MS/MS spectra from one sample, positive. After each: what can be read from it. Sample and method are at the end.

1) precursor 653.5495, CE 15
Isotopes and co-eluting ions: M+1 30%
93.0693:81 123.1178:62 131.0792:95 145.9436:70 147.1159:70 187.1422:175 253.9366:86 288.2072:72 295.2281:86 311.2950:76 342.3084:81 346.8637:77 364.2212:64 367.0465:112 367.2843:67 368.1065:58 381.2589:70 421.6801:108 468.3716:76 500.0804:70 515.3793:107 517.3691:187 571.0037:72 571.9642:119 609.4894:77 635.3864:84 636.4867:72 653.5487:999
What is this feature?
No formula scored well. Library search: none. Retention time: 13.3 min.

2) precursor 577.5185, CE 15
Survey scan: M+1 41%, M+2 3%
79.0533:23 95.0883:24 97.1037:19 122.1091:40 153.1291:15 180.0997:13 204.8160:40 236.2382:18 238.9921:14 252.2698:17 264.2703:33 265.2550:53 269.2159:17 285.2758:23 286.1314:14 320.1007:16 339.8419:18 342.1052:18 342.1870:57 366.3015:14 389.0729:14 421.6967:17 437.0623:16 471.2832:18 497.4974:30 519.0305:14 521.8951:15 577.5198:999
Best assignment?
Best ion formula, uncertain: C37H69O4+. This scan alone may not settle the call. Retention time: 13.2 min.

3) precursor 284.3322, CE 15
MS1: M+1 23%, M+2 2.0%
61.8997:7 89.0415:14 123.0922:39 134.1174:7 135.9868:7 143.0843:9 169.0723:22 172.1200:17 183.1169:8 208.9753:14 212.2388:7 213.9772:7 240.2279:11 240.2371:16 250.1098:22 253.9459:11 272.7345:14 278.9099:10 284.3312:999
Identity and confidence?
No formula scored well. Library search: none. Retention time: 13.3 min.

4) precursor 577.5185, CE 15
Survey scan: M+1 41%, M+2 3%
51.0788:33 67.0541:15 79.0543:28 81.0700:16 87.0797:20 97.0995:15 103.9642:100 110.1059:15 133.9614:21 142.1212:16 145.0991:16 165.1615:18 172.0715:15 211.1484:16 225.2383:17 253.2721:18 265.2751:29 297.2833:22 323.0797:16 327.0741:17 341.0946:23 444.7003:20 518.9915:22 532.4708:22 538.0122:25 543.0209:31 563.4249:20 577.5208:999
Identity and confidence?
Best ion formula, uncertain: C37H69O4+. This scan alone may not settle the call. Retention time: 13.3 min.

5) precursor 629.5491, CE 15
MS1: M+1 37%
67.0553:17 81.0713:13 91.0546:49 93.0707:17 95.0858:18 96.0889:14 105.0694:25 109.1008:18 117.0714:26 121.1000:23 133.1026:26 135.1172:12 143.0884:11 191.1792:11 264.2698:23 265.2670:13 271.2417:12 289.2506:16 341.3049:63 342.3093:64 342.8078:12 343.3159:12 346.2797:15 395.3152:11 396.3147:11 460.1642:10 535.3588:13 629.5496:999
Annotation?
Best ion formula, uncertain: C41H73O4+. Retention time: 13.2 min.
Peak assignments: 67.0553 = C5H7+; 81.0713 = C6H9+; 91.0546 = C7H7+; 93.0707 = C7H9+; 95.0858 = C7H11+; 105.0694 = C8H9+; 109.1008 = C8H13+; 121.1000 = C9H13+; 135.1172 = C10H15+; 191.1792 = C14H23+; 271.2417 = C20H31+; 289.2506 = C20H33O+; 341.3049 = C21H41O3+; 343.3159 = C21H43O3+; 395.3152 = C24H43O4+; 629.5496 = C41H73O4+ (precursor)

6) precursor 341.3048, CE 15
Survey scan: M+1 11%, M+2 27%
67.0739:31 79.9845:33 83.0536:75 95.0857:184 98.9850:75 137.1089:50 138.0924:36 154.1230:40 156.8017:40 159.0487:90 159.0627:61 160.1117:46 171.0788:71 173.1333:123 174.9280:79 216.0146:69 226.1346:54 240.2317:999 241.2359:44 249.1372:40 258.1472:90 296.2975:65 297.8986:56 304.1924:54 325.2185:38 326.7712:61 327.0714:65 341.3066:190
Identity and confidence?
Best ion formula, uncertain: C21H41O3+. Possibly formed in the source. Some main peaks are unassigned, so the spectrum may be mixed. Retention time: 13.3 min.

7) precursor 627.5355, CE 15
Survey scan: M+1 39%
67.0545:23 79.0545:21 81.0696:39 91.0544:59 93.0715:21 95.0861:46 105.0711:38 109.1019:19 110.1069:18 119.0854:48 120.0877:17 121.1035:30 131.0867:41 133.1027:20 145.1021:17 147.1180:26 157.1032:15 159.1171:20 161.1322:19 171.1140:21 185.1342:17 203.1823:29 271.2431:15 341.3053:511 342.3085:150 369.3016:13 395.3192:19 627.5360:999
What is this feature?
Best ion formula, uncertain: C41H71O4+. Retention time: 13.1 min.
Peak assignments: 67.0545 = C5H7+; 79.0545 = C6H7+; 81.0696 = C6H9+; 91.0544 = C7H7+; 95.0861 = C7H11+; 105.0711 = C8H9+; 119.0854 = C9H11+; 131.0867 = C10H11+; 147.1180 = C11H15+; 341.3053 = C21H41O3+; 627.5360 = C41H71O4+ (precursor)

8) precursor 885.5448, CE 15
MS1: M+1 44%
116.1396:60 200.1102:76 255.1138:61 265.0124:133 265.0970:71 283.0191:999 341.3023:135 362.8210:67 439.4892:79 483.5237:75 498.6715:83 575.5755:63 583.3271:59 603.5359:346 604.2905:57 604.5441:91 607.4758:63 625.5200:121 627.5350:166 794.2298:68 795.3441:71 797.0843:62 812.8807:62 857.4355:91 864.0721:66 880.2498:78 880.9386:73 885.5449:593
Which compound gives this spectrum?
A weak lead: PI 36:2, C45H83O13P, [M+Na]+. Confidence 0.57. Retention time: 13.3 min.
Peak assignments: 341.3023 = C21H41O3+; 439.4892 = C30H63O+; 885.5449 = C45H83NaO13P+ (precursor)

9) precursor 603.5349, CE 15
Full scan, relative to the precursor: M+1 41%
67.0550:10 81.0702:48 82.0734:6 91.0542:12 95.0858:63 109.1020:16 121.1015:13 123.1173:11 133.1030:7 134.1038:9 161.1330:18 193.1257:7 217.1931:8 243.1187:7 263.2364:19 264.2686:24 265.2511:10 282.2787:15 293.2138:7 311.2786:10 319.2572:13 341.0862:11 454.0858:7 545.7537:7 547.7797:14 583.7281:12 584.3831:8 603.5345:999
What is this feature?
Ranked ion formulas (unconfirmed): C34H71N2O6+ (83% of fragment height). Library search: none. Retention time: 13.4 min.

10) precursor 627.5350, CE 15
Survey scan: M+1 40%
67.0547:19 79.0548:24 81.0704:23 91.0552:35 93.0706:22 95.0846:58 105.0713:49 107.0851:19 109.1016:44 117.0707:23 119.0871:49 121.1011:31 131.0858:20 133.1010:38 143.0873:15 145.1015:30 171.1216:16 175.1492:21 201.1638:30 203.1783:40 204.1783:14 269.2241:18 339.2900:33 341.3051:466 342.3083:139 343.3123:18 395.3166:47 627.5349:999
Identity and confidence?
Best ion formula, uncertain: C41H71O4+. Retention time: 13.3 min.
Peak assignments: 67.0547 = C5H7+; 79.0548 = C6H7+; 81.0704 = C6H9+; 91.0552 = C7H7+; 93.0706 = C7H9+; 95.0846 = C7H11+; 105.0713 = C8H9+; 107.0851 = C8H11+; 109.1016 = C8H13+; 117.0707 = C9H9+; 121.1011 = C9H13+; 131.0858 = C10H11+; 133.1010 = C10H13+; 145.1015 = C11H13+; 175.1492 = C13H19+; 201.1638 = C15H21+; 203.1783 = C15H23+; 339.2900 = C21H39O3+; 341.3051 = C21H41O3+; 395.3166 = C24H43O4+; 627.5349 = C41H71O4+ (precursor)

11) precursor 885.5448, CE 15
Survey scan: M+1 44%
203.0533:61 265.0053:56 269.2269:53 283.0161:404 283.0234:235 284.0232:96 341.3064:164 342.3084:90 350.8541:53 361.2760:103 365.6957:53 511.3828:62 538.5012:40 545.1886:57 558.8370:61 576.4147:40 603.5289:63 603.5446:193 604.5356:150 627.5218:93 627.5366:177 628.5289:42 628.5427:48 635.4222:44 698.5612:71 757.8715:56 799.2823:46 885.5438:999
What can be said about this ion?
Best ion formula, uncertain: C45H83NaO13P+. Confidence 0.57. Retention time: 13.3 min.
Peak assignments: 269.2269 = C20H29+; 341.3064 = C21H41O3+; 361.2760 = C23H37O3+; 885.5438 = C45H83NaO13P+ (precursor)

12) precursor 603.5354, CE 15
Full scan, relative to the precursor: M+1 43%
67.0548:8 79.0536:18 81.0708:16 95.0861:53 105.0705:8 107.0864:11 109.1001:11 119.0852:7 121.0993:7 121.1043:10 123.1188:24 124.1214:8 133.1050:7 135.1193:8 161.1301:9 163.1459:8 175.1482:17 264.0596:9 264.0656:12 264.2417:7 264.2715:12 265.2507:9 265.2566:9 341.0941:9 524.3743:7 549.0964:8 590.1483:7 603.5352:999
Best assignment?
Best ion formula, uncertain: C39H71O4+. Retention time: 13.2 min.
Peak assignments: 67.0548 = C5H7+; 79.0536 = C6H7+; 81.0708 = C6H9+; 95.0861 = C7H11+; 105.0705 = C8H9+; 107.0864 = C8H11+; 109.1001 = C8H13+; 119.0852 = C9H11+; 121.0993 = C9H13+; 161.1301 = C12H17+; 163.1459 = C12H19+; 175.1482 = C13H19+; 265.2507 = C18H33O+; 603.5352 = C39H71O4+ (precursor)

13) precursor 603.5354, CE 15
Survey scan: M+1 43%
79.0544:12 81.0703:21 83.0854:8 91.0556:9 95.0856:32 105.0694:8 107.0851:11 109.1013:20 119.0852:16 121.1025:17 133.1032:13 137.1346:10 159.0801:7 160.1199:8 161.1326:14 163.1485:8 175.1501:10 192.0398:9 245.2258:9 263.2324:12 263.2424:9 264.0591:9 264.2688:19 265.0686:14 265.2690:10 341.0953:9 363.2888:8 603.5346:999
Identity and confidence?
Best ion formula, uncertain: C39H71O4+. Retention time: 13.2 min.
Peak assignments: 79.0544 = C6H7+; 81.0703 = C6H9+; 83.0854 = C6H11+; 91.0556 = C7H7+; 95.0856 = C7H11+; 105.0694 = C8H9+; 107.0851 = C8H11+; 109.1013 = C8H13+; 119.0852 = C9H11+; 121.1025 = C9H13+; 159.0801 = C11H11O+; 161.1326 = C12H17+; 163.1485 = C12H19+; 245.2258 = C18H29+; 363.2888 = C23H39O3+; 603.5346 = C39H71O4+ (precursor)

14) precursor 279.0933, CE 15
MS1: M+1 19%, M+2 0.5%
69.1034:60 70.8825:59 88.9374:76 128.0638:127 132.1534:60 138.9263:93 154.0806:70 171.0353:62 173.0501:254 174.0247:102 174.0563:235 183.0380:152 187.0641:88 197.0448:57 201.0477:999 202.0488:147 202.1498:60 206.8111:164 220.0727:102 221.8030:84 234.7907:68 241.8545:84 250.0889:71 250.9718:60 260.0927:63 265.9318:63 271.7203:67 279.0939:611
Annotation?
Tentatively Triphenylphosphine oxide, O=P(c1ccccc1)(c1ccccc1)c1ccccc1 (C18H15OP, [M+H]+). Likely class: Benzene and substituted derivatives. Confidence 0.62. Retention time: 13.2 min.
Peak assignments: 201.0477 = C12H10OP+ (loss of C6H6); 279.0939 = C18H16OP+ (precursor)
Possible structures for C18H15OP [M+H]+ (probability): 0.62 Triphenylphosphine oxide, O=P(c1ccccc1)(c1ccccc1)c1ccccc1; 0.38 something else

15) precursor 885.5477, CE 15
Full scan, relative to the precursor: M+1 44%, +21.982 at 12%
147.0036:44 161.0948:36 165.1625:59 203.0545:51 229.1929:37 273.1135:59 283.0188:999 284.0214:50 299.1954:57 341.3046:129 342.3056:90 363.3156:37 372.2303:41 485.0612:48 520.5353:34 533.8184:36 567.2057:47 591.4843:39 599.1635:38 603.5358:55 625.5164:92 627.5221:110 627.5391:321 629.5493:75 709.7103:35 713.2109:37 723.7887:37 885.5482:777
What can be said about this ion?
Best ion formula, uncertain: C45H83NaO13P+. Confidence 0.57. Retention time: 13.2 min.
Peak assignments: 203.0545 = C8H11O6+; 273.1135 = C16H17O4+; 341.3046 = C21H41O3+; 885.5482 = C45H83NaO13P+ (precursor)

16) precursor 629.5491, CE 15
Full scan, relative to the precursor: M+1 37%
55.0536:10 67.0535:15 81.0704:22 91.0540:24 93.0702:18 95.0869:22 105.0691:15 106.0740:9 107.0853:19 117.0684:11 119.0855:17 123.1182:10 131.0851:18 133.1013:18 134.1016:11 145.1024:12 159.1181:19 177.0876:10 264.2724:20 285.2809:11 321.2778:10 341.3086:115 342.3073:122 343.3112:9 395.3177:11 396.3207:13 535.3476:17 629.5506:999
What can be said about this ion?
No formula scored well. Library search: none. Retention time: 13.2 min.

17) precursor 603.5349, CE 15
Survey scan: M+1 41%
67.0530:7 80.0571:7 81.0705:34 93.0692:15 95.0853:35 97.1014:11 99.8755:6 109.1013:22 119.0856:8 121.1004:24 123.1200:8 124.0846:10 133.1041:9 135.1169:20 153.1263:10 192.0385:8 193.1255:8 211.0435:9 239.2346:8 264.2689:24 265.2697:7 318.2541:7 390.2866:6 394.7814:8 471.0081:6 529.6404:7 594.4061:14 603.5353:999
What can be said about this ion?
No formula scored well. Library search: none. Retention time: 13.3 min.

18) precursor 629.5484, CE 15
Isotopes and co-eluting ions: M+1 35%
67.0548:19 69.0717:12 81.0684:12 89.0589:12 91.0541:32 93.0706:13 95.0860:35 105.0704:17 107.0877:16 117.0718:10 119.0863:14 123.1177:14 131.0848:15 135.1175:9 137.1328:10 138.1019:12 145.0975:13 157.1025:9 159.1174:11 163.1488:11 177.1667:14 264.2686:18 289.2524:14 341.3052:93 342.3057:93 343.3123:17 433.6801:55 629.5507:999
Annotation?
No formula scored well. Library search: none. Retention time: 13.4 min.

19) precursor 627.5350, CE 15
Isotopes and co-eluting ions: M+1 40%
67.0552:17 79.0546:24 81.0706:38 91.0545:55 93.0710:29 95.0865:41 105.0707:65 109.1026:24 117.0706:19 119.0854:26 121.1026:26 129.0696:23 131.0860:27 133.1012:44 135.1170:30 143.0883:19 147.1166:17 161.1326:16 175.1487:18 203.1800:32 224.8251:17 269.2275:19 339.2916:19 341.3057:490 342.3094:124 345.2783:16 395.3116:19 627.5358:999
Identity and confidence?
Best ion formula, uncertain: C41H71O4+. Retention time: 13.3 min.
Peak assignments: 79.0546 = C6H7+; 81.0706 = C6H9+; 91.0545 = C7H7+; 93.0710 = C7H9+; 95.0865 = C7H11+; 105.0707 = C8H9+; 109.1026 = C8H13+; 119.0854 = C9H11+; 129.0696 = C10H9+; 131.0860 = C10H11+; 133.1012 = C10H13+; 135.1170 = C10H15+; 203.1800 = C15H23+; 341.3057 = C21H41O3+; 627.5358 = C41H71O4+ (precursor)

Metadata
MS platform: Waters SYNAPT G2-S
